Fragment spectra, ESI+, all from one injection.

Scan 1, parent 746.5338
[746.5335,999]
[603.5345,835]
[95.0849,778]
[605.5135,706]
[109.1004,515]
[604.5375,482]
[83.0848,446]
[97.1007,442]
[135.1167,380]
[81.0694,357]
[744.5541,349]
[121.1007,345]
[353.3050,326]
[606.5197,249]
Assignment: Likely formula C40H76NO9P ([M+H]+, ion C40H77NO9P+). Likely class: Glycerophospholipids. Retention time: 22.8 min.
Fragment ions: 81.0694 = C6H9+ | 83.0848 = C6H11+ | 95.0849 = C7H11+ | 97.1007 = C7H13+ | 109.1004 = C8H13+ | 121.1007 = C9H13+ | 135.1167 = C10H15+ | 603.5345 = C39H71O4+ | 605.5135 = C38H69O5+ | 746.5335 = precursor

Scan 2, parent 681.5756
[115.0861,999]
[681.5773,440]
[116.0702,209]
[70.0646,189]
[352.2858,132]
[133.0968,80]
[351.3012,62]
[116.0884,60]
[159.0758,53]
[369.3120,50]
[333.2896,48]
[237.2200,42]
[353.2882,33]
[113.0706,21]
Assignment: Tentatively CCCCCCCCCCCCCC(CC(=O)NC(CCCN)C(=O)O)OC(=O)CC(O)CCCCCCCC1CC1CCCCCC or a related isomer (C40H76N2O6, [M+H]+). Likely class: Carboxylic acids and derivatives. Retention time: 22.3 min.
Structure candidates for C40H76N2O6 [M+H]+, most likely first: CCCCCCCCCCCCCC(CC(=O)NC(CCCN)C(=O)O)OC(=O)C(O)CCCCCCCCC1CC1CCCCCC: 0.30 | CCCCCCCCCCCCCC(CC(=O)NC(CCCN)C(=O)O)OC(=O)CC(O)CCCCCCCC1CC1CCCCCC: 0.30 | none of these: 0.40
Fragment ions: 70.0646 = C4H8N+ | 115.0861 = C5H11N2O+ | 116.0702 = C5H10NO2+ | 133.0968 = C5H13N2O2+ | 159.0758 = C6H11N2O3+ | 237.2200 = C16H29O+ | 333.2896 = C21H37N2O+ | 351.3012 = C26H39+ | 352.2858 = C24H36N2+• | 369.3120 = C26H41O+ | 681.5773 = precursor

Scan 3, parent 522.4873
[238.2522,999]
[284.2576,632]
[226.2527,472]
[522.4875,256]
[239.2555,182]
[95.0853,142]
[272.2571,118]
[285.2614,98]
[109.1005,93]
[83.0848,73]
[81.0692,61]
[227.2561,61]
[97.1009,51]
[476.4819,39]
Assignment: Candidate ion formulas, none certain: C33H64NO3+ (score 0.85, explains 81%). If right, neutral C33H63NO3, [M+H]+. Assuming C33H64NO3+: peaks explained: 284.2576 C17H34NO2+, 272.2571 C16H34NO2+, 238.2522 C16H32N+, 226.2527 C15H32N+, 109.1005 C8H13+, 97.1009 C7H13+, 95.0853 C7H11+, 83.0848 C6H11+, 81.0692 C6H9+. Retention time: 20.9 min.

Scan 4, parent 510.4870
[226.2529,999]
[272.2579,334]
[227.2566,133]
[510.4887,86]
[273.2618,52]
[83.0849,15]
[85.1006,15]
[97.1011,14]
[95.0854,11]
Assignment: [M+H]+ of C32H63NO3; probably 2-(hexadecanoylamino)hexadecanoic acid, CCCCCCCCCCCCCCCC(=O)NC(CCCCCCCCCCCCCC)C(=O)O or a near isomer. Likely class: Carboxylic acids and derivatives. Retention time: 21.2 min.
Structure candidates for C32H63NO3 [M+H]+, most likely first: 2-(hexadecanoylamino)hexadecanoic acid, CCCCCCCCCCCCCCCC(=O)NC(CCCCCCCCCCCCCC)C(=O)O: 0.79 | none of these: 0.21
Fragment ions: 226.2529 = C15H32N+ | 272.2579 = C16H34NO2+ | 510.4887 = precursor

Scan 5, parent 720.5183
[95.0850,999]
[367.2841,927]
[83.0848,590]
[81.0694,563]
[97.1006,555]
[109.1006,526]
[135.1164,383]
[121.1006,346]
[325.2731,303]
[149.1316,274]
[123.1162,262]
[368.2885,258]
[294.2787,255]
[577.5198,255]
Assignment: Likely formula C38H74NO9P ([M+H]+, ion C38H75NO9P+). Likely class: Glycerophospholipids. Retention time: 20.5 min.
Fragment ions: 81.0694 = C6H9+ | 83.0848 = C6H11+ | 95.0850 = C7H11+ | 97.1006 = C7H13+ | 109.1006 = C8H13+ | 121.1006 = C9H13+ | 123.1162 = C9H15+ | 135.1164 = C10H15+ | 149.1316 = C11H17+ | 294.2787 = C19H36NO+ | 325.2731 = C20H37O3+

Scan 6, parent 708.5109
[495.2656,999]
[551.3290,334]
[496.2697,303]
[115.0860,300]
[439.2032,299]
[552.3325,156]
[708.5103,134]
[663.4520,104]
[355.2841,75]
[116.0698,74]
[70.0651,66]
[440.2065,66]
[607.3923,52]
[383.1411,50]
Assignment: Best ion formula, uncertain: C37H75NO9P+. This scan alone may not settle the call. Retention time: 22.5 min.
Fragment ions: 70.0651 = C4H8N+ | 116.0698 = C5H10NO2+ | 495.2656 = C23H44O9P+ | 551.3290 = C27H52O9P+ | 607.3923 = C31H60O9P+ | 663.4520 = C35H68O9P+ loss of C2H7N | 708.5103 = precursor

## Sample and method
Organism: Burkholderia
Instrument: impact
Run details: extract: ethyl acetate; medium: LB; strain: Burkholderia multivorans ATCC 17616; time: 48 h
Title: Burkholderia trimethoprim LB
Tags: Burkholderia, Trimethoprim
Accession: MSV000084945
